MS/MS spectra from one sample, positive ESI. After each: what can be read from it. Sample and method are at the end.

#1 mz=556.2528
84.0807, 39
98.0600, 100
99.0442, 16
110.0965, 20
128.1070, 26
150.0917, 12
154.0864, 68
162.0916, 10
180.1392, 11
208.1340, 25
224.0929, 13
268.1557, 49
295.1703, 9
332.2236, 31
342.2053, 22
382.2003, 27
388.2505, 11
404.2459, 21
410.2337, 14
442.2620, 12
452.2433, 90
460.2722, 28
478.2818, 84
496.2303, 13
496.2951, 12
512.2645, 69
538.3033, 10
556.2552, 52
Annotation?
Precursor loses C2H4O2 to 496.2303. Fragments with one fitting formula: 154.0864 C8H12NO2+, 150.0917 C9H12NO+, 128.1070 C7H14NO+, 110.0965 C7H12N+, 99.0442 C5H7O2+, 98.0600 C5H8NO+, 84.0807 C5H10N+. Often a marker: 84.0807 (lysine or pipecolate immonium); isomers are possible. Observed at 7.1 min.

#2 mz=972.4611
98.0598, 19 C5H8NO+
110.0962, 7 C7H12N+
128.0706, 5 C6H10NO2+
128.1069, 9 C7H14NO+
154.0861, 23 C8H12NO2+
208.1331, 21 C12H18NO2+
222.1488, 39 C13H20NO2+
226.1440, 8 C12H20NO3+
230.1176, 13 C14H16NO2+
268.1544, 55
282.1701, 23
365.1866, 5
383.1964, 8
401.2168, 10
519.2588, 10
537.2343, 41
538.2402, 5
591.2804, 15
655.2742, 21
673.2855, 11
691.2950, 10
702.3462, 7
745.3645, 10
805.3867, 31
894.4260, 8
912.4394, 5
954.4443, 100 C50H61N9NaO9+ (loss of H2O)
972.4545, 82 C50H63N9NaO10+ (precursor)
Identity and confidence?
Ion formula probably C50H63N9NaO10+. Observed at 7.1 min.

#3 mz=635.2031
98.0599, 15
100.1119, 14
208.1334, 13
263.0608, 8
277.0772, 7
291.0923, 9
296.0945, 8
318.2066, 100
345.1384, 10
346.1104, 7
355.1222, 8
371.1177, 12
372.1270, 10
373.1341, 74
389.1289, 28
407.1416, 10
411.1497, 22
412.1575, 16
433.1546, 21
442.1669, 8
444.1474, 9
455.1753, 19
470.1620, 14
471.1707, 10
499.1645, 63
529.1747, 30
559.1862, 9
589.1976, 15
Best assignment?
Precursor loses CH2O2 to 589.1976. Fragments with one fitting formula: 100.1119 C6H14N+, 98.0599 C5H8NO+. Formula candidates: C36H31N2O9+ (100% of fragment height). Observed at 7.1 min.

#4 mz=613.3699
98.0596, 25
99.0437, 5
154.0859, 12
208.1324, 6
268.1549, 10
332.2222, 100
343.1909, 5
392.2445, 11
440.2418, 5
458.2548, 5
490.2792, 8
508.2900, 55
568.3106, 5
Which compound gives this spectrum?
Formula candidates: C31H53N2O10+ (90% of fragment height). Observed at 7.2 min.

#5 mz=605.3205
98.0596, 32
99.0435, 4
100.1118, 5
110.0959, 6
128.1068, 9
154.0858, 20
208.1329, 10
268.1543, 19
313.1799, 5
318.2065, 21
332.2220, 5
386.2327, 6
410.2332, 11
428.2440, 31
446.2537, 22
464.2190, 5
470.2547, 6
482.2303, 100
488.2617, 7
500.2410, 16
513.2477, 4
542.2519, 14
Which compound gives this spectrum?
Fragments with one fitting formula: 128.1068 C7H14NO+, 110.0959 C7H12N+. Observed at 7.3 min.

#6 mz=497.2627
98.0598, 4 C5H8NO+
99.0438, 5 C5H7O2+
108.0443, 16 C6H6NO+
208.1332, 9 C12H18NO2+
258.1096, 10 C13H17NNaO3+
290.2113, 6 C18H28NO2+
340.1851, 4
367.1989, 28 C20H28N2NaO3+ (loss of C6H10O3)
397.2490, 5 C24H33N2O3+ (loss of C2H5NaO3)
437.2414, 100 C24H34N2NaO4+ (loss of C2H4O2)
437.3101, 5
497.2617, 68 C26H38N2NaO6+ (precursor)
What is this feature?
Ion formula probably C26H38N2NaO6+. Observed at 7.3 min.

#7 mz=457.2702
70.0652, 4 C4H8N+
72.0807, 18 C4H10N+
81.0336, 4 C5H5O+
84.0806, 21 C5H10N+
94.0652, 6 C6H8N+
98.0600, 20 C5H8NO+
99.0438, 6 C5H7O2+
108.0443, 100 C6H6NO+
110.0964, 6 C7H12N+
127.0866, 11 C6H11N2O+
128.0706, 12 C6H10NO2+
136.0394, 6 C7H6NO2+
136.0758, 11 C8H10NO+
137.0234, 26 C7H5O3+
154.0864, 22 C8H12NO2+
159.1171, 13 C12H15+
162.0913, 6 C10H12NO+
176.1073, 7 C11H14NO+
201.1276, 4 C14H17O+
208.1339, 17 C12H18NO2+
222.1495, 17 C13H20NO2+
244.1706, 6 C16H22NO+
263.1032, 5 C13H15N2O4+ (loss of C13H22O)
272.2021, 6
282.1855, 6 C19H24NO+ (loss of C7H13NO4)
290.2135, 8
291.0989, 5
397.2513, 20
Annotation?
Ion formula probably C26H37N2O5+. Observed at 7.3 min.

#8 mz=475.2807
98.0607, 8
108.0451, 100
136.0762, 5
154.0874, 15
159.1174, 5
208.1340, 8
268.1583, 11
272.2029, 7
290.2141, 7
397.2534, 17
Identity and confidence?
Fragments with one fitting formula: 108.0451 C6H6NO+, 98.0607 C5H8NO+. Observed at 7.3 min.

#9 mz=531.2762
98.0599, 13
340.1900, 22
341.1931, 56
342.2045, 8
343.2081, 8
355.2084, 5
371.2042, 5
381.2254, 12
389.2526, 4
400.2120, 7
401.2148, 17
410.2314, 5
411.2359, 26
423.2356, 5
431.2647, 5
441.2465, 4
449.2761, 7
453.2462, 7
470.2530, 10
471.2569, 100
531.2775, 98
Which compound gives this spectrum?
[M+Na]+ of C27H41NO8; a weak lead is CC(=O)OC(C)C=CC(=O)NC1CC(C)C(CC=C(C)C=CC2OC(C)(O)CC3(CO3)C2O)OC1C or something close to it. The selected precursor is its M+1 isotope peak. Observed at 7.3 min.

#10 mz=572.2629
81.0335, 5 C5H5O+
81.0698, 4 C6H9+
93.0700, 5 C7H9+
98.0601, 61 C5H8NO+
99.0441, 8 C5H7O2+
107.0856, 6 C8H11+
110.0965, 7 C7H12N+
119.0856, 5 C9H11+
121.1013, 5 C9H13+
128.1071, 8 C7H14NO+
133.1014, 5 C10H13+
147.1173, 5 C11H15+
150.0915, 8 C9H12NO+
154.0864, 28 C8H12NO2+
162.0915, 4 C10H12NO+
173.1329, 5 C13H17+
180.1388, 6 C11H18NO+
208.1335, 15 C12H18NO2+
268.1550, 13 C14H22NO4+
318.2075, 5 C19H28NO3+
343.1907, 5 C21H27O4+
440.2440, 9 C26H34NO5+ (loss of C2H9ClO4)
458.2543, 52 C26H36NO6+ (loss of C2H7ClO3)
476.2644, 57 C26H38NO7+ (loss of C2H5ClO2)
494.2305, 6 C26H37ClNO6+ (loss of C2H6O3)
512.2409, 100 C26H39ClNO7+ (loss of C2H4O2)
518.2754, 4 C28H40NO8+ (loss of H3ClO)
572.2623, 9 C28H43ClNO9+ (precursor)
Best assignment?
Likely formula C28H42ClNO9 ([M+H]+, ion C28H43ClNO9+). Observed at 7.3 min.
Possible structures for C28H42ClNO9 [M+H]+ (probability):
  0.56 Thailanstatin B, CC(=O)OC(C)C=CC(=O)NC1CC(C)C(CC=C(C)C=CC2OC(CC(=O)O)CC(O)(CCl)C2O)OC1C
  0.44 other

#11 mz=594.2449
98.0597, 16 C5H8NO+
154.0854, 4 C8H12NO2+
270.1476, 5
318.2064, 7 C19H28NO3+
322.1762, 5 C19H25NNaO2+
340.1880, 32
366.2061, 7
392.2207, 20
398.1934, 5
400.2101, 45
410.1882, 9 C25H29ClNO2+ (loss of C3H13NaO7)
410.2333, 16 C25H32NO4+ (loss of C3H10ClNaO5)
418.2363, 5
428.2048, 69
436.2457, 16
452.2402, 10
458.2537, 7 C26H36NO6+ (loss of C2H6ClNaO3)
468.2379, 5
470.2512, 23 C25H37NNaO6+ (loss of C3H5ClO3)
476.2621, 11
480.2352, 25
498.2459, 78
540.2563, 43
558.2672, 100 C28H41NNaO9+ (loss of HCl)
594.2438, 49 C28H42ClNNaO9+ (precursor)
Best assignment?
[M+Na]+ of C28H42ClNO9; a weak lead is Thailanstatin B, CC(=O)OC(C)C=CC(=O)NC1CC(C)C(CC=C(C)C=CC2OC(CC(=O)O)CC(O)(CCl)C2O)OC1C or something close to it. Observed at 7.3 min.
Possible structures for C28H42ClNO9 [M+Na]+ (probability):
  0.41 Thailanstatin B, CC(=O)OC(C)C=CC(=O)NC1CC(C)C(CC=C(C)C=CC2OC(CC(=O)O)CC(O)(CCl)C2O)OC1C
  0.59 other

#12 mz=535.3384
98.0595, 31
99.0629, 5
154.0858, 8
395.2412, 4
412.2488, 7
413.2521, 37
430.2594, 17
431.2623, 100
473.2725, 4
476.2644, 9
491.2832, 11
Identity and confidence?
Ion formula probably C29H47N2O7+. Observed at 7.3 min.

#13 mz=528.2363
98.0600, 22 C5H8NO+
146.0576, 4
154.0867, 5 C8H12NO2+
208.1336, 9 C12H18NO2+
270.1478, 5
318.2079, 8
332.2232, 11 C20H30NO3+ (loss of C7H9KO4)
340.1898, 71
342.2054, 9
354.2054, 100
370.2012, 22 C22H28NO4+ (loss of C5H11KO3)
398.1965, 11 C23H28NO5+ (loss of C4H11KO2)
400.2114, 15 C23H30NO5+ (loss of C4H9KO2)
406.2382, 12 C26H32NO3+ (loss of CH7KO4)
414.2277, 55 C24H32NO5+ (loss of C3H7KO2)
424.2488, 12 C26H34NO4+ (loss of CH5KO3)
428.2463, 7
446.2558, 7
450.2264, 6
468.2367, 61
What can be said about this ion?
Likely formula C27H39NO7 ([M+K]+, ion C27H39KNO7+). Another ion of the same compound would help confirm this. Observed at 7.3 min.

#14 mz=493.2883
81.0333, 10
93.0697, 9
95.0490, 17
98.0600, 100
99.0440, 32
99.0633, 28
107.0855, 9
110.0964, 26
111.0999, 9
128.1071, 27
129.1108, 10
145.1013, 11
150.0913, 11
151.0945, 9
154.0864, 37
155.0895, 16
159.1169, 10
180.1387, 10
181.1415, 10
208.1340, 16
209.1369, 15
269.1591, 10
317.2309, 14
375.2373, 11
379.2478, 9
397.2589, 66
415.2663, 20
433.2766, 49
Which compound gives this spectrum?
Fragments with one fitting formula: 159.1169 C12H15+, 154.0864 C8H12NO2+, 150.0913 C9H12NO+, 145.1013 C11H13+, 128.1071 C7H14NO+, 110.0964 C7H12N+, 107.0855 C8H11+, 99.0440 C5H7O2+, 98.0600 C5H8NO+, 95.0490 C6H7O+, 93.0697 C7H9+, 81.0333 C5H5O+. Observed at 7.4 min.

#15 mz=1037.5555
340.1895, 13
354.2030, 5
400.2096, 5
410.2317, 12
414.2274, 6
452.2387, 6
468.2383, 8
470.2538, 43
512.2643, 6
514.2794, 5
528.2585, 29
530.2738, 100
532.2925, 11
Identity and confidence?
Ion formula probably C54H82N2NaO16+. Much of the strong signal is not assigned to this ion. Observed at 7.4 min.

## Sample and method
Species: Burkholderia
Acquired on: Orbitrap ID-X
Study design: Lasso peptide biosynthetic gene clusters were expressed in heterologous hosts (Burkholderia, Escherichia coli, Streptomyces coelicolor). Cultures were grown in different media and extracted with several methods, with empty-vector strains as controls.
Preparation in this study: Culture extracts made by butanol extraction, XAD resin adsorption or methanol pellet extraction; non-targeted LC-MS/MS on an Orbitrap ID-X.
Extract: butanol
Medium: M9
Method: Orbitrap ID-X LC-MS/MS
Project: Non-targeted LC-MS/MS of culture extract of heterologous lasso peptide production strains
